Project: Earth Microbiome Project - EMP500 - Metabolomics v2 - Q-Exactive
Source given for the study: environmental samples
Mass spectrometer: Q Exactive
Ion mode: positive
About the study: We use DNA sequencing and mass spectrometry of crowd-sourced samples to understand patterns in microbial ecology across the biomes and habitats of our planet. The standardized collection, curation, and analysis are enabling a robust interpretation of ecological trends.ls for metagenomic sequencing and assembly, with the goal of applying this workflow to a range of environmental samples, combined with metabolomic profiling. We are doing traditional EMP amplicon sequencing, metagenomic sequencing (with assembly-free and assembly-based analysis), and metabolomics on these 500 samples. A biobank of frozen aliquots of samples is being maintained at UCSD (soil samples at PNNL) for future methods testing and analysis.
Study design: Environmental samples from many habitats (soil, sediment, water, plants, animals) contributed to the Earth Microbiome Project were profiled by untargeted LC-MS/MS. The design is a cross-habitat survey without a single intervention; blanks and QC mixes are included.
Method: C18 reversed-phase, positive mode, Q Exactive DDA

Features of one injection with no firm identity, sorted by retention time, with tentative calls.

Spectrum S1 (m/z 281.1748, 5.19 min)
137.060 100 C8H9O2+
267.159 25 C15H23O4+
249.148 24 C15H21O3+
107.085 13 C8H11+
111.044 11 C6H7O2+
203.143 10 C14H19O+
81.070 8 C6H9+
185.132 8 C14H17+
213.127 7 C15H17O+
175.148 7 C13H19+
221.153 5 C14H21O2+
109.065 4 C7H9O+
231.138 4 C15H19O2+
125.060 4 C7H9O2+
119.086 4 C9H11+
151.075 4 C9H11O2+
Annotation: Likely formula C16H24O4 ([M+H]+, ion C16H25O4+). (p = 0.86)

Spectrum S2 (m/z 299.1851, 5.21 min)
137.060 100 C8H9O2+
267.159 85 C15H23O4+
253.195 61
281.154 60
253.159 55
281.189 52
107.086 48 C8H11+
145.101 48 C11H13+
239.143 43
183.116 42 C14H15+
249.148 39 C15H21O3+
211.148 39
197.132 38 C15H17+
95.085 36 C7H11+
131.085 33 C10H11+
81.070 33 C6H9+
155.085 33 C12H11+
93.070 33 C7H9+
Annotation: Best ion formula, uncertain: C16H27O5+. (p = 0.80)

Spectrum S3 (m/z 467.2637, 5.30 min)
93.070 100 C7H9+
85.029 96 C4H5O2+
97.028 93 C5H5O2+
91.039 84 C3H7O3+
61.029 78 C2H5O2+
79.054 76 C6H7+
305.211 68 C19H29O3+
119.085 59 C9H11+
121.101 57
73.029 57 C3H5O2+
95.086 55 C7H11+
67.055 54 C5H7+
133.101 53
81.070 53 C6H9+
105.070 47 C8H9+
147.117 46 C11H15+
69.034 44 C4H5O+
107.085 41 C8H11+
Annotation: Likely the lipid MGMG 16:4 (C25H40O9, [M+H-H2O]+). (p = 0.77)

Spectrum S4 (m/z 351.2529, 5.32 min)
259.206 100 C18H27O+
81.070 99 C6H9+
95.085 96 C7H11+
351.253 89 precursor
93.070 84 C7H9+
67.055 77 C5H7+
161.132 72 C12H17+
121.101 66
107.085 65 C8H11+
135.117 60 C10H15+
147.117 57 C11H15+
109.101 55 C8H13+
119.085 54 C9H11+
133.101 47
149.132 46 C11H17+
277.216 44 C18H29O2+
241.195 42 C18H25+
105.070 42 C8H9+
Annotation: Tentatively the lipid MG 18:4 (C21H34O4, [M+H]+). (p = 0.68)

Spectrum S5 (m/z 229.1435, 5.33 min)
109.101 100 C8H13+
67.055 65 C5H7+
211.148 48
169.101 36
173.118 24 C9H17O3+
185.132 22
57.034 15 C3H5O+
119.086 14 C9H11+
187.112 12
159.081 11 C11H11O+
81.070 10 C6H9+
159.117 10
183.117 9
143.085 9 C11H11+
155.107 9 C9H15O2+
95.086 9 C7H11+
141.070 9 C11H9+
145.101 9 C11H13+
Annotation: Best ion formula, uncertain: C12H21O4+. (p = 0.80)

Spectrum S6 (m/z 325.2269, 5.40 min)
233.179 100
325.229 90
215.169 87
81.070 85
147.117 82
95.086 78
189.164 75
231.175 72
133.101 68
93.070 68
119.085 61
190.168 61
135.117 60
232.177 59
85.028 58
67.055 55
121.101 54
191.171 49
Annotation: Fragments with one fitting formula: 147.117 C11H15+, 135.117 C10H15+, 119.085 C9H11+, 95.086 C7H11+, 93.070 C7H9+, 85.028 C4H5O2+, 81.070 C6H9+, 67.055 C5H7+.

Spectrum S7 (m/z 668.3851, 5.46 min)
235.205 100 C16H27O+
217.195 93 C16H25+
95.085 40 C7H11+
81.070 37 C6H9+
85.029 25 C4H5O2+
137.132 24 C10H17+
309.243 21 C19H33O3+
121.101 20
135.117 20 C10H15+
123.117 19 C9H15+
109.101 19 C8H13+
91.039 18 C3H7O3+
133.101 17
161.133 16 C12H17+
145.049 15 C6H9O4+
151.148 14 C11H19+
67.055 14 C5H7+
147.116 13 C11H15+
Annotation: Best ion formula, uncertain: C31H58NO14+.

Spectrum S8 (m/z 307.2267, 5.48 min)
307.226 100 precursor
95.086 50 C7H11+
215.179 48 C16H23+
81.070 48 C6H9+
93.070 41 C7H9+
67.055 35 C5H7+
107.085 35 C8H11+
109.101 31 C8H13+
121.101 29
135.117 27 C10H15+
133.101 26
249.183 24
79.054 23 C6H7+
131.085 21 C10H11+
119.085 19 C9H11+
159.117 19 C12H15+
149.132 19 C11H17+
105.070 18 C8H9+
Annotation: Tentatively the lipid MG 16:3 (C19H32O4, [M+H-H2O]+). (p = 0.57)
